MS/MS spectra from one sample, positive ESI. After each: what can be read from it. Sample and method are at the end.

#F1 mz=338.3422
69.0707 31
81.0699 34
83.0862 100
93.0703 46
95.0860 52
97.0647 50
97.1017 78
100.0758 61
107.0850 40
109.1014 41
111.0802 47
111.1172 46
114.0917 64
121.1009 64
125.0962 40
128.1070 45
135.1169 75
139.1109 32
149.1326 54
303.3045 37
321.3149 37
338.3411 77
Ion C22H44NO+, likely [M+H]+ of C22H43NO; structure open. Confidence 0.97. Elutes at 9.2 min.
Peak formulas, by exact mass: 69.0707 C5H9+; 81.0699 C6H9+; 83.0862 C6H11+; 93.0703 C7H9+; 95.0860 C7H11+; 97.0647 C6H9O+; 97.1017 C7H13+; 100.0758 C5H10NO+; 107.0850 C8H11+; 109.1014 C8H13+; 111.0802 C7H11O+; 111.1172 C8H15+; 114.0917 C6H12NO+; 121.1009 C9H13+; 125.0962 C8H13O+; 128.1070 C7H14NO+; 135.1169 C10H15+; 139.1109 C9H15O+; 149.1326 C11H17+; 303.3045 C22H39+ (H2O + NH3 lost); 321.3149 C22H41O+ (NH3 lost); 338.3411 precursor

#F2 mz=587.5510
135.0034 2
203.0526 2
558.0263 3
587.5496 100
Ion formula C36H72N2NaO2+; adduct and structure open. Another ion of the same compound would help confirm this. Elutes at 9.8 min.

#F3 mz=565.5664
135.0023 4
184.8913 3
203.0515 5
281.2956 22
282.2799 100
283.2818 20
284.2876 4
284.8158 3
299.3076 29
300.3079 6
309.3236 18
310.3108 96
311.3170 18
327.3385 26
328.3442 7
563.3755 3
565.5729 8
Likely N-[2-(hexadecanoylamino)ethyl]octadecanamide, CCCCCCCCCCCCCCCCCC(=O)NCCNC(=O)CCCCCCCCCCCCCCC or a close isomer (C36H72N2O2, [M+H]+). Confidence 0.73. Elutes at 9.8 min.
Peak formulas, by exact mass: 281.2956 C18H37N2+; 282.2799 C18H36NO+; 310.3108 C20H40NO+; 565.5729 precursor
Structure candidates for C36H72N2O2 [M+H]+, most likely first: N-[2-(hexadecanoylamino)ethyl]octadecanamide, CCCCCCCCCCCCCCCCCC(=O)NCCNC(=O)CCCCCCCCCCCCCCC 0.73; something else 0.27

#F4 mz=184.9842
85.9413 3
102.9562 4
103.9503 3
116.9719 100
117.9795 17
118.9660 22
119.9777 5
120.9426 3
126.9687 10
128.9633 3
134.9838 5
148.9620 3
Reads as inorganic or metal-containing ion. Confidence 0.80. Elutes at 10.2 min.

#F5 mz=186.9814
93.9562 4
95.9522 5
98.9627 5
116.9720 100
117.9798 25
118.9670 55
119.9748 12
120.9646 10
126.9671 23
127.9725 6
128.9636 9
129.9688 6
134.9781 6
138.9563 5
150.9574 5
Reads as inorganic or metal-containing ion. Confidence 0.80. Elutes at 10.3 min.

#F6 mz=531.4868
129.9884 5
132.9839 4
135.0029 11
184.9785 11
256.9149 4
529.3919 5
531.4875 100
Ion formula C32H64N2NaO2+; adduct and structure open. Another ion of the same compound would help confirm this. Elutes at 10.7 min.

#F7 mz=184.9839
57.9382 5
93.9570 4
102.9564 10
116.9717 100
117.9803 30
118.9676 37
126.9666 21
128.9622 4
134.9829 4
Reads as inorganic or metal-containing ion. Confidence 0.80. Elutes at 10.7 min.

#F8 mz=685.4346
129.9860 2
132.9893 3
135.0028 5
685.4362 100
Ion formula probably C42H63NaO4P+. Another ion of the same compound would help confirm this. Elutes at 11.3 min.

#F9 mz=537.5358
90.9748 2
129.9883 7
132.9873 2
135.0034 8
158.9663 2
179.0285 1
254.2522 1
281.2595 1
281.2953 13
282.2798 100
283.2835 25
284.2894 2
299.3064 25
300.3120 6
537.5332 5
[M+H]+ of C34H68N2O2; a weak lead is N-[2-(hexadecanoylamino)ethyl]hexadecanamide, CCCCCCCCCCCCCCCC(=O)NCCNC(=O)CCCCCCCCCCCCCCC or something close to it. A better scan would help confirm this. Confidence 0.60. Elutes at 11.5 min.
Peak formulas, by exact mass: 281.2953 C18H37N2+; 282.2798 C18H36NO+; 299.3064 C18H39N2O+; 537.5332 precursor
Structure candidates for C34H68N2O2 [M+H]+, most likely first: N-[2-(hexadecanoylamino)ethyl]hexadecanamide, CCCCCCCCCCCCCCCC(=O)NCCNC(=O)CCCCCCCCCCCCCCC 0.60; something else 0.40

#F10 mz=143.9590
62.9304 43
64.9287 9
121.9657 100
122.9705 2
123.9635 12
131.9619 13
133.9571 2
Reads as inorganic or metal-containing ion. Confidence 0.80. Elutes at 11.6 min.

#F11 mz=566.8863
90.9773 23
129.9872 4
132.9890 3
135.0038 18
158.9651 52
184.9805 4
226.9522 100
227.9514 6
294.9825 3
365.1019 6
Reads as inorganic or metal-containing ion. Confidence 0.80. Elutes at 12.1 min.

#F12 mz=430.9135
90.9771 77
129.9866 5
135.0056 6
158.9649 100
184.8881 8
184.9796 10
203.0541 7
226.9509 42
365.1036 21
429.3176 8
Probably not a sample metabolite as such: salt cluster ion, C6H6O12Na7+. Confidence 0.84. Elutes at 12.1 min.

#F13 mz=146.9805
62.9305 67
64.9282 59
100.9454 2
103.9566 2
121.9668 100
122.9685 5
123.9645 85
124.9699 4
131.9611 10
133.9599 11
Reads as inorganic or metal-containing ion. Confidence 0.80. Elutes at 12.2 min.

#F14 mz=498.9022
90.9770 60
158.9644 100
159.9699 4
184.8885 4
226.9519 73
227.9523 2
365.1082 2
Probably not a sample metabolite as such: salt cluster ion, C7H3O10F6Na6+. Confidence 0.96. Elutes at 12.2 min.

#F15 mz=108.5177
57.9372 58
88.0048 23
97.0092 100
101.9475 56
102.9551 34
Reads as inorganic or metal-containing ion. Confidence 0.80. Elutes at 12.2 min.

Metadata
Source: Malus domestica
MS platform: maXis
Study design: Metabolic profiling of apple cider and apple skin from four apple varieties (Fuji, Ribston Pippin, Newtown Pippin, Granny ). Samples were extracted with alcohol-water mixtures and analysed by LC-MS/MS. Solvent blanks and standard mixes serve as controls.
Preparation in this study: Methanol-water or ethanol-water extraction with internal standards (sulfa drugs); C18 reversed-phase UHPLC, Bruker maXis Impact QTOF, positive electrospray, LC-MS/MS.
Material: apple cider
Strain: Newtown Pippin
